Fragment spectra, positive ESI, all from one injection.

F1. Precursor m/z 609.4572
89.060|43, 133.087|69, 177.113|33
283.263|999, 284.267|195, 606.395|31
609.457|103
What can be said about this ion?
Ion formula probably C32H65O10+. This scan alone may not settle the call. Confidence 0.81. Observed at 7.3 min.
Fragment ions: 283.263: C18H35O2+ | 89.060: C4H9O2+
Ranked candidates for C32H64O10 [M+H]+: CCCCCCCCCCCCCCCC(=O)OCCOCCOCCOCCOCCOCCOCCOCCO 0.15 | not listed 0.85

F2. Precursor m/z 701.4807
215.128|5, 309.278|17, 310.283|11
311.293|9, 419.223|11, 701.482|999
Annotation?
Tentatively CCCCCCCCC=CCCCCCCCC(=O)OCCOCCOCCOCCOCCOCCOCCOCCOCCO or a related isomer (C36H70O11, [M+Na]+). Confidence 0.64. Observed at 7.4 min.
Fragment ions: 701.482: C36H70NaO11+ (precursor) | 419.223: C18H36NaO9+ | 311.293: C20H39O2+ | 309.278: C20H37O2+ | 215.128: C11H19O4+
Ranked candidates for C36H70O11 [M+Na]+: CCCCCCCCC=CCCCCCCCC(=O)OCCOCCOCCOCCOCCOCCOCCOCCOCCO 0.64 | not listed 0.36

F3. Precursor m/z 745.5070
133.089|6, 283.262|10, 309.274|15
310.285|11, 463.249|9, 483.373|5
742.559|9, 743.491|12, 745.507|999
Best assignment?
Ion formula probably C38H74NaO12+. Observed at 7.4 min.

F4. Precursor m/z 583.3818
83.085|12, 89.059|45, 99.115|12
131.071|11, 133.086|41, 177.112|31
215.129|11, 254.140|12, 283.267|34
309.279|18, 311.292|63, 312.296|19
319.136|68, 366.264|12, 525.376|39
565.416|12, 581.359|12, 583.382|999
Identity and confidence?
Fragments with one fitting formula: 133.086 C6H13O3+, 131.071 C6H11O3+, 89.059 C4H9O2+, 83.085 C6H11+. Possible markers: 133.086 (polyethylene glycol unit), 89.059 (polyethylene glycol unit). No formula scored well. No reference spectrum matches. Observed at 7.4 min.

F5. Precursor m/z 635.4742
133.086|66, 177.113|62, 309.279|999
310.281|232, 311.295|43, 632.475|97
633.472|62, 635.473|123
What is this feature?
Tentatively CCCCCCCCC=CCCCCCCCC(=O)OCCOCCOCCOCCOCCOCCOCCOCCO or a related isomer (C34H66O10, [M+H]+). Confidence 0.53. Observed at 7.5 min.
Fragment ions: 635.473: C34H67O10+ (precursor) | 311.295: C20H39O2+ | 309.279: C20H37O2+
Ranked candidates for C34H66O10 [M+H]+: CCCCCCCCC=CCCCCCCCC(=O)OCCOCCOCCOCCOCCOCCOCCOCCO 0.53 | not listed 0.47

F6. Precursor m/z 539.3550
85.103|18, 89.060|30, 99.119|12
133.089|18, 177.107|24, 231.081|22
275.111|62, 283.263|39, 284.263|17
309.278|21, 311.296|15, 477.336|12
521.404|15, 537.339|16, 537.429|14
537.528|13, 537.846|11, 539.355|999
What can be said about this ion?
Ion formula probably C28H52NaO8+. Observed at 7.5 min.

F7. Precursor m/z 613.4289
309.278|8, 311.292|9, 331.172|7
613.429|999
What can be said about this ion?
C32H62NaO9+; most likely C32H62O9 as [M+Na]+. No structure assigned. Likely class: Fatty Acyls. Confidence 0.84. Observed at 7.5 min.
Fragment ions: 613.429: C32H62NaO9+ (precursor) | 331.172: C14H28NaO7+ | 309.278: C20H37O2+
Ranked candidates for C32H62O9 [M+Na]+: CCCCCCCCC=CCCCCCCCC(=O)OCCOCCOCCOCCOCCOCCOCCO (in silico) 0.20 | not listed 0.80

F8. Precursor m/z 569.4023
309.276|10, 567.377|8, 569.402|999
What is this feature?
C30H58NaO8+; most likely C30H58O8 as [M+Na]+. No structure assigned. This scan alone may not settle the call. Confidence 0.75. Observed at 7.5 min.
Fragment ions: 569.402: C30H58NaO8+ (precursor) | 309.276: C18H38NaO2+
Ranked candidates for C30H58O8 [M+Na]+: CCCCCCCCC=CCCCCCCCC(=O)OCCOCCOCCOCCOCCOCCO 0.35 | not listed 0.65

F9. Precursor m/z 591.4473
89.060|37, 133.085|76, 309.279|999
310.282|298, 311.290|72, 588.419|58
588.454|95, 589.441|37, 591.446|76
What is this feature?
C32H63O9+; most likely C32H62O9 as [M+H]+. No structure assigned. Likely class: Fatty Acyls. Confidence 0.84. Observed at 7.5 min.
Fragment ions: 591.446: C32H63O9+ (precursor) | 309.279: C20H37O2+
Ranked candidates for C32H62O9 [M+H]+: CCCCCCCCC=CCCCCCCCC(=O)OCCOCCOCCOCCOCCOCCOCCO (in silico) 0.18 | not listed 0.82

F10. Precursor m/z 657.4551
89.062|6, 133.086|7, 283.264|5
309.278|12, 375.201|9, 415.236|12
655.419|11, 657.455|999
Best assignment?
C34H66NaO10+; most likely C34H66O10 as [M+Na]+. No structure assigned. Likely class: Fatty Acyls. Confidence 0.79. Observed at 7.5 min.
Fragment ions: 657.455: C34H66NaO10+ (precursor) | 375.201: C18H31O8+ | 309.278: C20H37O2+ | 283.264: C18H35O2+
Ranked candidates for C34H66O10 [M+Na]+: CCCCCCCCC=CCCCCCCCC(=O)OCCOCCOCCOCCOCCOCCOCCOCCO 0.45 | C=COCCOCCOCCOCCOCCOCCOCCOCCOC(=O)CCCCCCCCCCCCCCC 0.06 | not listed 0.49

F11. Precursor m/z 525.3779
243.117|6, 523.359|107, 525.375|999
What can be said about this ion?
Ion formula probably C28H54NaO7+. This scan alone may not settle the call. Observed at 7.6 min.

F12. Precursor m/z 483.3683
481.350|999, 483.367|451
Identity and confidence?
Ion formula probably C28H51O6+. This scan alone may not settle the call. Observed at 7.6 min.

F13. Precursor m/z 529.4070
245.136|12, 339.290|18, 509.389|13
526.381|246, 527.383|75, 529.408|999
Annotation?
Ion formula probably C28H58NaO7+. This ion alone may not settle the call. Observed at 7.6 min.

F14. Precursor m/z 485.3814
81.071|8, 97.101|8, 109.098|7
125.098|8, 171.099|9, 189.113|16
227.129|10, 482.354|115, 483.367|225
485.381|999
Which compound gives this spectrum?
Ion formula probably C26H54NaO6+. This scan alone may not settle the call. Observed at 7.6 min.

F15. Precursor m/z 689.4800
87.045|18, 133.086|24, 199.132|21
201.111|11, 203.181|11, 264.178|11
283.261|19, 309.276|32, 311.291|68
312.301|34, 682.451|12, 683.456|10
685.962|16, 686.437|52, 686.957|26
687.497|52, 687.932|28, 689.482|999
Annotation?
Fragments with one fitting formula: 133.086 C6H13O3+. Possible markers: 133.086 (polyethylene glycol unit). No formula scored well. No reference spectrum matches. Observed at 7.6 min.

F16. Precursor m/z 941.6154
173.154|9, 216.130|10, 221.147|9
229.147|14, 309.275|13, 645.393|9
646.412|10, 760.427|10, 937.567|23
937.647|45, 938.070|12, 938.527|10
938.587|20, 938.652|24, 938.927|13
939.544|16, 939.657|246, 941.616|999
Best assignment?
Ion formula probably C46H94KO16+. This ion alone may not settle the call. Observed at 7.7 min.

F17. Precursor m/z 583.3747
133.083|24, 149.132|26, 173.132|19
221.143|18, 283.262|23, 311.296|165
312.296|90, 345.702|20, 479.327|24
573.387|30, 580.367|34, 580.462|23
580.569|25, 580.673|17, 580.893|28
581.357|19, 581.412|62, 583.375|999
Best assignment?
Fragments with one fitting formula: 173.132 C13H17+, 149.132 C11H17+. No formula scored well. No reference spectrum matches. Observed at 7.7 min.

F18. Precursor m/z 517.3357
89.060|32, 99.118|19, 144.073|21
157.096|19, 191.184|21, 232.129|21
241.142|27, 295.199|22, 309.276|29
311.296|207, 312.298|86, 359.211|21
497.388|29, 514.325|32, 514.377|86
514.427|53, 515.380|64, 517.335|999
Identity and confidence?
Ion formula probably C27H49O9+. This scan alone may not settle the call. Observed at 7.7 min.

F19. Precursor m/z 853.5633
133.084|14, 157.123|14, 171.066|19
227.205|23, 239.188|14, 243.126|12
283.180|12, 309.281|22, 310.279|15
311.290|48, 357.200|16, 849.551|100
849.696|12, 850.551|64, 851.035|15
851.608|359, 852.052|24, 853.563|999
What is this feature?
Ion formula probably C42H86KO14+. This ion alone may not settle the call. Observed at 7.8 min.

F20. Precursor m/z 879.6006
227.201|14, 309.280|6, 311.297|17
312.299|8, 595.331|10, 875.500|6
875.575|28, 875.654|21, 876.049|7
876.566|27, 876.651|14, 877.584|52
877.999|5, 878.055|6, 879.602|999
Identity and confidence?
Ion formula probably C44H88NaO15+. This ion alone may not settle the call. Observed at 7.8 min.

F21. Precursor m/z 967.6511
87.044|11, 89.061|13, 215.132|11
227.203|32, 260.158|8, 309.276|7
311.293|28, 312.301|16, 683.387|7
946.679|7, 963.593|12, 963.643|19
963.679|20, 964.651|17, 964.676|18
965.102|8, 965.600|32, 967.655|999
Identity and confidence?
Ion formula probably C48H96NaO17+. This ion alone may not settle the call. Observed at 7.8 min.

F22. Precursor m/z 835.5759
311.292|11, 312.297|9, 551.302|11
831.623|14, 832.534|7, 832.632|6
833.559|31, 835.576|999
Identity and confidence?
Ion formula probably C42H84NaO14+. This ion alone may not settle the call. Observed at 7.8 min.

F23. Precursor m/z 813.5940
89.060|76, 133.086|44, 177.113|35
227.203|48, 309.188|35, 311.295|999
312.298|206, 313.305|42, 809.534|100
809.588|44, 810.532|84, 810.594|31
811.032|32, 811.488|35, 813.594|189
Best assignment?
Ion formula probably C42H85O14+. This scan alone may not settle the call. Observed at 7.8 min.

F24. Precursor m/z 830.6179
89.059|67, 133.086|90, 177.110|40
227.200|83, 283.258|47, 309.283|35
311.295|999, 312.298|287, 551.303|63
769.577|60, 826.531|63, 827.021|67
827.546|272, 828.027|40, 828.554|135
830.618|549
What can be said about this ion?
Tentatively CCCCCCCCCCCCCCCCCC(=O)OCCOCCOCCOCCOCCOCCOCCOCCOCCOCCOCCOCCO or a related isomer (C42H84O14, [M+NH4]+). This scan alone may not settle the call. Confidence 0.61. Observed at 7.8 min.
Fragment ions: 830.618: C42H88NO14+ (precursor) | 311.295: C20H39O2+ | 227.200: C14H27O2+ | 133.086: C6H13O3+ | 89.059: C4H9O2+
Ranked candidates for C42H84O14 [M+NH4]+: CCCCCCCCCCCCCCCCCC(=O)OCCOCCOCCOCCOCCOCCOCCOCCOCCOCCOCCOCCO 0.61 | not listed 0.39

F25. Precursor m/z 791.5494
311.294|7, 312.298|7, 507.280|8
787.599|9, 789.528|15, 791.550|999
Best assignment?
Ion formula probably C40H80NaO13+. This ion alone may not settle the call. Observed at 7.8 min.
